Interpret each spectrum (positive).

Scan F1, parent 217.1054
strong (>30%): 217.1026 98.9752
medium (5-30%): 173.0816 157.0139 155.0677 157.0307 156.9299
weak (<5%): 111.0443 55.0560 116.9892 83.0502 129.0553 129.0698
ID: Low-mass fragments fit 129.0698 C10H9+. Observed at 8.0 min.

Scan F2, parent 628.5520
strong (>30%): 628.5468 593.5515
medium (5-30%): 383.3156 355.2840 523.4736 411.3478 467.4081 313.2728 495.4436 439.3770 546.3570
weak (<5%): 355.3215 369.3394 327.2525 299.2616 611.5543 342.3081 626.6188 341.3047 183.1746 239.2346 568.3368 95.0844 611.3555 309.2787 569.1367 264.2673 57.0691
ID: The ion is C37H74NO6+. Likely class: Glycerolipids. (p = 1.00). Observed at 8.3 min.
Peak formulas, by exact mass: 628.5468 = C37H74NO6+ precursor; 523.4736 = C33H63O4+ (C4H11NO2 lost); 467.4081 = C29H55O4+ (C8H19NO2 lost); 439.3770 = C27H51O4+ (C10H23NO2 lost); 411.3478 = C25H47O4+; 383.3156 = C23H43O4+; 369.3394 = C23H45O3+; 355.3215 = C22H43O3+; 355.2840 = C21H39O4+; 341.3047 = C21H41O3+; 327.2525 = C19H35O4+; 313.2728 = C19H37O3+; 239.2346 = C16H31O+; 183.1746 = C12H23O+

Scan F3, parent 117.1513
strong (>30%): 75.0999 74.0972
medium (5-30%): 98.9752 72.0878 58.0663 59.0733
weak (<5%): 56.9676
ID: Low-mass fragments fit 74.0972 C4H12N+. Observed at 8.5 min.

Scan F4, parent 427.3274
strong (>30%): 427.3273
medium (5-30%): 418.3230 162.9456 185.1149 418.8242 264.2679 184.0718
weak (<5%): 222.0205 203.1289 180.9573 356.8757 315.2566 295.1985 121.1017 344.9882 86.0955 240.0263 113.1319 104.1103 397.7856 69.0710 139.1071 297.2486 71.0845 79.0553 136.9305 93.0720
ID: Low-mass fragments fit 121.1017 C9H13+, 113.1319 C8H17+, 86.0955 C5H12N+. Observed at 8.5 min.

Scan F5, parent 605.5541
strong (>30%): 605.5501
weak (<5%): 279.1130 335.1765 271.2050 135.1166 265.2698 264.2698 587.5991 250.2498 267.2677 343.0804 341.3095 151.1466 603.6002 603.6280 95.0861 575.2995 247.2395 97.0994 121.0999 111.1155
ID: Ion formula probably C39H73O4+. Observed at 8.6 min.

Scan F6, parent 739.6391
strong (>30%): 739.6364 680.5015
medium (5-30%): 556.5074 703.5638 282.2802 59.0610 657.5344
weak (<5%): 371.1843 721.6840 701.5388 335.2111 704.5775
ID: The ion is C47H83N2O4+. This ion alone may not settle the call. Observed at 8.6 min.

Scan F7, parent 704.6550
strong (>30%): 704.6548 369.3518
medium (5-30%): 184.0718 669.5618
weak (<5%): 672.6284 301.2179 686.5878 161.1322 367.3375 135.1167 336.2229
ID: Likely the lipid Cer 43:0;O3 (C43H87NO4, [M+Na]+). This ion alone may not settle the call. (p = 0.79). Observed at 8.9 min.
Peak formulas, by exact mass: 704.6548 = C43H87NNaO4+ precursor; 672.6284 = C42H83NNaO3+ (CH4O lost); 367.3375 = C27H43+; 161.1322 = C12H17+

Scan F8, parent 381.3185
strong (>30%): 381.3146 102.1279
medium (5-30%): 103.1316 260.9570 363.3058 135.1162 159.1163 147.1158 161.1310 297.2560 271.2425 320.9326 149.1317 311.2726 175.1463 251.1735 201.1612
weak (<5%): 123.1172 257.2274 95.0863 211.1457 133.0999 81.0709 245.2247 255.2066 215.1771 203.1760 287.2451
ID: Ion formula probably C27H41O+. This scan alone may not settle the call. Observed at 9.0 min.

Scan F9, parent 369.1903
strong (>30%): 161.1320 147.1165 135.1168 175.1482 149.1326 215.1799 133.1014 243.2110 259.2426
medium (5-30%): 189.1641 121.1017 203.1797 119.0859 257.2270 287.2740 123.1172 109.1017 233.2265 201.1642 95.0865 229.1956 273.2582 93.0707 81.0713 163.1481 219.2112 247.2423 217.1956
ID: Candidate ion formulas, none certain: C19H29O7+ (score 0.40, explains 87%). Low-mass fragments fit 163.1481 C12H19+, 149.1326 C11H17+, 135.1168 C10H15+, 133.1014 C10H13+, 123.1172 C9H15+, 121.1017 C9H13+, 119.0859 C9H11+, 109.1017 C8H13+, 95.0865 C7H11+, 93.0707 C7H9+, 81.0713 C6H9+. Observed at 10.9 min.

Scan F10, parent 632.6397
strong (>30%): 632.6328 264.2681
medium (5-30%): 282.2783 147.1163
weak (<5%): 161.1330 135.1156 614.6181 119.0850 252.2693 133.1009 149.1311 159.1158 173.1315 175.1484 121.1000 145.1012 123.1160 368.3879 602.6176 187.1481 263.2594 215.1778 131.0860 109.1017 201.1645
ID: Likely the lipid Cer 42:1;O2 (C42H83NO3, [M+H-H2O]+). (p = 0.75). Observed at 10.9 min.
Peak formulas, by exact mass: 632.6328 = C42H82NO2+ precursor; 614.6181 = C42H80NO+ (H2O lost); 368.3879 = C24H50NO+; 282.2783 = C18H36NO+; 264.2681 = C18H34N+; 252.2693 = C17H34N+; 175.1484 = C13H19+; 173.1315 = C13H17+; 161.1330 = C12H17+; 159.1158 = C12H15+; 149.1311 = C11H17+; 147.1163 = C11H15+; 145.1012 = C11H13+; 135.1156 = C10H15+; 133.1009 = C10H13+; 123.1160 = C9H15+; 121.1000 = C9H13+; 119.0850 = C9H11+

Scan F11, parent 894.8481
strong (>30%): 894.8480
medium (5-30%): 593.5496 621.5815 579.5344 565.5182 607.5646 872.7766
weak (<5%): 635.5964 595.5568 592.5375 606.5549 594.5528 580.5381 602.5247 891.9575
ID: Ion formula probably C56H110NO6+. Observed at 11.0 min.

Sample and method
Run type: pooled QC
Data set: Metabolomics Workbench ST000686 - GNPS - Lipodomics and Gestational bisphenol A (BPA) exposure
Keywords: Metabolomics Workbench, ST000686, MS analysis
MassIVE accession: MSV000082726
